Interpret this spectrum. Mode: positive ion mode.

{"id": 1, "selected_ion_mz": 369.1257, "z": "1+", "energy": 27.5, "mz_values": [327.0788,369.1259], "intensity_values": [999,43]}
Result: Likely 2-Isopropylphenyl diphenyl phosphate, CC(C)c1ccccc1OP(=O)(Oc1ccccc1)Oc1ccccc1 or a close isomer (C21H21O4P, [M+H]+). Estimated probability 0.72. Observed at 31.5 min.
Peaks:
  369.1259 precursor
  327.0788 C18H16O4P+ (C3H6 lost)
Ranked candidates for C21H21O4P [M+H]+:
  24% 2-Isopropylphenyl diphenyl phosphate, CC(C)c1ccccc1OP(=O)(Oc1ccccc1)Oc1ccccc1
  9% diphenyl (4-propan-2-ylphenyl) phosphate, CC(C)c1ccc(OP(=O)(Oc2ccccc2)Oc2ccccc2)cc1
  4% diphenyl (3-propan-2-ylphenyl) phosphate, CC(C)c1cccc(OP(=O)(Oc2ccccc2)Oc2ccccc2)c1
  63% none of these

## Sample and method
MS platform: Thermo Q Exactive Orbitrap
Run type: blank
Method: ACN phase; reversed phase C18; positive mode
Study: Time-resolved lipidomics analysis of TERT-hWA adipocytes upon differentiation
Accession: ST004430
